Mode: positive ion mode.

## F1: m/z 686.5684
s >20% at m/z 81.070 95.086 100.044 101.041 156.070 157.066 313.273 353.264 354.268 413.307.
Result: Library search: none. No confident formula. Small ions: 95.086 C7H11+, 81.070 C6H9+. It comes off at 674 s.

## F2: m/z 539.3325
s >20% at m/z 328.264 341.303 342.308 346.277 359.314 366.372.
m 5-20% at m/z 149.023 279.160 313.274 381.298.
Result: Tentative composition C28H52KO7+. It comes off at 726 s.
Peak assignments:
- 149.023 C8H5O3+
- 279.160 C16H23O4+
- 313.274 C19H37O3+
- 341.303 C21H41O3+
- 359.314 C21H43O4+
- 381.298 C23H41O4+

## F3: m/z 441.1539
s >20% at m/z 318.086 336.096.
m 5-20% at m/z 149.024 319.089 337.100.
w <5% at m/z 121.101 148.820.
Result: C25H21N4O4+; most likely C25H20N4O4 as [M+H]+. No structure assigned. Estimated probability 0.77. It comes off at 603 s.
Candidates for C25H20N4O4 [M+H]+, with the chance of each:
- COc1ccccc1NC(=O)c1cc2ccccc2c(N=Nc2ccc(C(N)=O)cc2)c1O: 0.35
- something else: 0.65
Peak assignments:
- 121.101 C9H13+
- 149.024 C8H5O3+
- 318.086 C18H12N3O3+
- 336.096 C18H14N3O4+

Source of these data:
Listed for the study as a whole: Bacteria, Fungi
Acquired on: Q Exactive Plus
Material: building material coupon swab
Setting: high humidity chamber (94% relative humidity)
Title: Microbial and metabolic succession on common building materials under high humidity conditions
Keywords: metabolomics, built environment
